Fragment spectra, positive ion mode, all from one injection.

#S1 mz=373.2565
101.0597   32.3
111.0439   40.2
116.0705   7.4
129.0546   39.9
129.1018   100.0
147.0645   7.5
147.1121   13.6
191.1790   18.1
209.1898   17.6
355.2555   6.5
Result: By mass alone: 147.1121 C6H15N2O2+, 129.1018 C6H13N2O+, 129.0546 C6H9O3+, 116.0705 C5H10NO2+, 111.0439 C6H7O2+, 101.0597 C5H9O2+. tR 19.4 min.

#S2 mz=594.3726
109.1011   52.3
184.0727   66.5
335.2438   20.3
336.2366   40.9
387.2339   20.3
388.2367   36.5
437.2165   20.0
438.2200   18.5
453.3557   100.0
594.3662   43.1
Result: Ion formula probably C29H57NO9P+. Confidence 0.78. tR 19.4 min.
Peaks:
- 109.1011 C8H13+
- 184.0727 C5H15NO4P+
- 335.2438 C17H35O6+
- 336.2366 C16H34NO6+
- 453.3557 C27H49O5+ loss of C2H8NO4P

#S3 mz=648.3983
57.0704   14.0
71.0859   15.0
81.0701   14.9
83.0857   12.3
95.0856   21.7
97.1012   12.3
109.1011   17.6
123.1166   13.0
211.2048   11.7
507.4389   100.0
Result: By mass alone: 109.1011 C8H13+, 97.1012 C7H13+, 95.0856 C7H11+, 83.0857 C6H11+, 81.0701 C6H9+, 71.0859 C5H11+, 57.0704 C4H9+. Formula candidates: C36H59NO7P+, score 0.48. tR 19.5 min.

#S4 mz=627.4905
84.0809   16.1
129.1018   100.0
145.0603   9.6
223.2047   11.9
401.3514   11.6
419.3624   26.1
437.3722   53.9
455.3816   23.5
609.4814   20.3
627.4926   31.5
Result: Losses from the precursor: H2O to 609.4814. By mass alone: 145.0603 C5H9N2O3+, 129.1018 C6H13N2O+, 84.0809 C5H10N+. tR 19.6 min.

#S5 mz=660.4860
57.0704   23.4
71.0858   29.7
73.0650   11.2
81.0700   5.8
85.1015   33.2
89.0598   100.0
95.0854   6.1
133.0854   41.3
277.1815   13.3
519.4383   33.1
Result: Tentatively CCCCCCCCCCOCCOCCOCCOCCOCCOCCOCCOCCOCCOCCOCCO or a related isomer (C32H66O12, [M+NH4]+). Confidence 0.58. tR 19.6 min.
Peaks:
- 57.0704 C4H9+
- 71.0858 C5H11+
- 73.0650 C4H9O+
- 81.0700 C6H9+
- 85.1015 C6H13+
- 89.0598 C4H9O2+
- 95.0854 C7H11+
- 133.0854 C6H13O3+
- 277.1815 C20H23N+•
Ranked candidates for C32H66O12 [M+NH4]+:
- CCCCCCCCCCOCCOCCOCCOCCOCCOCCOCCOCCOCCOCCOCCO: 0.58
- not listed: 0.42

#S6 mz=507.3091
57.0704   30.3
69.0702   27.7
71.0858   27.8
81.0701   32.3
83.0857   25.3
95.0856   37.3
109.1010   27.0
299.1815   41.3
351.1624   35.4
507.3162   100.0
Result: By mass alone: 109.1010 C8H13+, 95.0856 C7H11+, 83.0857 C6H11+, 81.0701 C6H9+, 71.0858 C5H11+, 69.0702 C5H9+, 57.0704 C4H9+. tR 19.7 min.

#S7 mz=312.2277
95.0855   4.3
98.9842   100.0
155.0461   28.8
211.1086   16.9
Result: Likely formula C14H31O4P ([M+NH4]+, ion C14H35NO4P+). Likely class: Organic phosphoric acids and derivatives. Confidence 0.71. tR 19.7 min.
Peaks:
- 95.0855 C7H11+
- 98.9842 H4O4P+
- 155.0461 C4H12O4P+ loss of C10H23N
- 211.1086 C8H20O4P+ loss of C6H15N
Ranked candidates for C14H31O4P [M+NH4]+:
- dibutyl hexyl phosphate, CCCCCCOP(=O)(OCCCC)OCCCC: 0.11
- butyl ethyl octyl phosphate, CCCCCCCCOP(=O)(OCC)OCCCC: 0.04
- not listed: 0.85

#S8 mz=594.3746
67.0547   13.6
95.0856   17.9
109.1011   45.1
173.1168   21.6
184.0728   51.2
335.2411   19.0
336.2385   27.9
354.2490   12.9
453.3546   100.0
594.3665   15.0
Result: Ion formula probably C29H57NO9P+. Likely class: Glycerophospholipids. Confidence 0.78. tR 19.8 min.
Peaks:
- 67.0547 C5H7+
- 95.0856 C7H11+
- 109.1011 C8H13+
- 173.1168 C9H17O3+
- 184.0728 C5H15NO4P+
- 335.2411 C17H35O6+
- 336.2385 C16H34NO6+

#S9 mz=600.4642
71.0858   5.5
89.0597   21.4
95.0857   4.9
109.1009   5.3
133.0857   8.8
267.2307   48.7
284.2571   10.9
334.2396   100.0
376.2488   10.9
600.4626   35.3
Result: Ion formula probably C30H66NO10+. tR 19.8 min.

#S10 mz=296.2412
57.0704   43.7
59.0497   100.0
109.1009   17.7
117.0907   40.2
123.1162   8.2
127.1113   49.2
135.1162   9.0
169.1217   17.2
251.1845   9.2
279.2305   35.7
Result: Ion formula probably C14H34NO5+. This scan alone may not settle the call. Confidence 0.68. tR 19.8 min.
Peaks:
- 57.0704 C4H9+
- 59.0497 C3H7O+
- 109.1009 C8H13+ loss of C6H21NO5
- 117.0907 C6H13O2+ loss of C8H21NO3
- 127.1113 C8H15O+ loss of C6H19NO4
- 135.1162 C10H15+ loss of C4H19NO5
- 251.1845 C12H27O5+ loss of C2H7N
Ranked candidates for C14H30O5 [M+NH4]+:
- CCOCC(C)OCC(C)OCC(C)OCC(C)O: 0.17
- 2-[2-[2-(2-ethoxypropoxy)propoxy]propoxy]propan-1-ol, CCOC(C)COC(C)COC(C)COC(C)CO: 0.05
- not listed: 0.78

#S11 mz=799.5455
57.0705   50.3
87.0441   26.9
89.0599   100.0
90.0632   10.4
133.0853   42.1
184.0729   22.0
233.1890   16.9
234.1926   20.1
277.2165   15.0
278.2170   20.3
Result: By mass alone: 89.0599 C4H9O2+, 87.0441 C4H7O2+, 57.0705 C4H9+. tR 19.8 min.

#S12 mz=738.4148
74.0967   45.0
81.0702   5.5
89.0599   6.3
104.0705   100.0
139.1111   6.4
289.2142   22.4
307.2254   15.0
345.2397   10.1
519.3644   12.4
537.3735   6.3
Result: By mass alone: 104.0705 C4H10NO2+, 89.0599 C4H9O2+, 81.0702 C6H9+, 74.0967 C4H12N+. tR 19.8 min.

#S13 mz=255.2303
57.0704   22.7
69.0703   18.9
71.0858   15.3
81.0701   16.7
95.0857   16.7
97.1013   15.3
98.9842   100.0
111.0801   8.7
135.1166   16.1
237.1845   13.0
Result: Ion formula C16H31O2+; adduct and structure open. Confidence 1.00. tR 19.9 min.
Peaks:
- 57.0704 C4H9+ loss of C12H22O2
- 69.0703 C5H9+ loss of C11H22O2
- 71.0858 C5H11+ loss of C11H20O2
- 81.0701 C6H9+ loss of C10H22O2
- 95.0857 C7H11+ loss of C9H20O2
- 97.1013 C7H13+ loss of C9H18O2
- 111.0801 C7H11O+ loss of C9H20O
- 135.1166 C10H15+ loss of C6H16O2

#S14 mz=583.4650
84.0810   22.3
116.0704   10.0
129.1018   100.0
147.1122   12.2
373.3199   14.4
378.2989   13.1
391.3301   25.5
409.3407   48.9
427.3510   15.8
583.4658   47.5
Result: Ion formula probably C33H63N2O6+. Confidence 0.55. tR 19.9 min.
Peaks:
- 84.0810 C5H10N+
- 116.0704 C5H10NO2+
- 129.1018 C6H13N2O+
- 147.1122 C6H15N2O2+
- 378.2989 C23H40NO3+
- 391.3301 C24H43N2O2+ loss of C9H20O4
- 409.3407 C24H45N2O3+ loss of C9H18O3
- 427.3510 C24H47N2O4+ loss of C9H16O2
- 583.4658 precursor

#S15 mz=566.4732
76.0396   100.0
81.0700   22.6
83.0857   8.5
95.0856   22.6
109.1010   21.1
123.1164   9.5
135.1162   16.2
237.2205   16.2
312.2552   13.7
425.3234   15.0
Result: Tentatively CCCCCC=CCCCCCCCC(=O)OC(CCCCCCCC)CCCCCCCC(=O)NCC(=O)O or a related isomer (C34H63NO5, [M+H]+). Confidence 0.51. tR 19.9 min.
Peaks:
- 76.0396 C2H6NO2+
- 81.0700 C6H9+
- 83.0857 C6H11+
- 95.0856 C7H11+
- 109.1010 C8H13+
- 135.1162 C10H15+
- 237.2205 C16H29O+
Ranked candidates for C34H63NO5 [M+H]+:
- CC(C)CCCCCCCC=CCCC(=O)OC(CCCCCCCCCCCC(C)C)CC(=O)NCC(=O)O: 0.21
- CCCCCC=CCCCCCCCC(=O)OC(CCCCCCCC)CCCCCCCC(=O)NCC(=O)O: 0.07
- 2-[8-[(Z)-hexadec-9-enoyl]oxyhexadecanoylamino]acetic acid, CCCCCCC=CCCCCCCCC(=O)OC(CCCCCCCC)CCCCCCC(=O)NCC(=O)O: 0.03
- not listed: 0.69

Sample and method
Species: Roseibacterium elongatum
Mass spectrometer: Q Exactive Plus
Preparation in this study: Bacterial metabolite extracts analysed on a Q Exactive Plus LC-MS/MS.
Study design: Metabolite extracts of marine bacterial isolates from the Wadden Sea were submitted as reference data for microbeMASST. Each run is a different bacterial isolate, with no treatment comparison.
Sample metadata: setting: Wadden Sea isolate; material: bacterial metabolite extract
Study: microbeMASST submission MPI Bremen
Tags: Bacteria, Metabolite extract
